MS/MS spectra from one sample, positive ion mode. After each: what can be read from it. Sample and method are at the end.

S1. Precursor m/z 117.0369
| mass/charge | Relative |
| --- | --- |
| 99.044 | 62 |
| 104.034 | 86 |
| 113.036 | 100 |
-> Tentative composition C5H9OS+. Much of the strong signal is not assigned to this ion. Elutes at 2.3 min.

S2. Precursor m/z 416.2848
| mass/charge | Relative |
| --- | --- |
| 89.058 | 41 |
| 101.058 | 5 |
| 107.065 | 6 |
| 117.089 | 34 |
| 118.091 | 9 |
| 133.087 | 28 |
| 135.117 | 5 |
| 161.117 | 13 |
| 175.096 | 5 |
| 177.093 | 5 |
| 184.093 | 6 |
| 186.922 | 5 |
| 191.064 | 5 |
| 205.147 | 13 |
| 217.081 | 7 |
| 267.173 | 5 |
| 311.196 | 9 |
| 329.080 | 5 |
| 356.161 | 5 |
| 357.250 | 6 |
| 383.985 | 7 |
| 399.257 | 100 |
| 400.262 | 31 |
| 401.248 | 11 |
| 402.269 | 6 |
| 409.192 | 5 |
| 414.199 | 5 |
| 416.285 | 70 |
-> Tentative composition C18H42NO9+. Elutes at 3.2 min.

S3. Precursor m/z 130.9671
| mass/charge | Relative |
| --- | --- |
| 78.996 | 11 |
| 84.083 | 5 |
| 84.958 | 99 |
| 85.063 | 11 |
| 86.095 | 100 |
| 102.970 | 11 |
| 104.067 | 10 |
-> Reads as inorganic or metal-containing ion. Elutes at 0.5 min.

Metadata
Source: Homo sapiens
Instrument: maXis impact HD
Method: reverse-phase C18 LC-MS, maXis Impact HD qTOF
Extract: 90% ethanol-water
Material: stool (fecal swab)
Study: American Gut Phase 1 - Metabolomics
Repository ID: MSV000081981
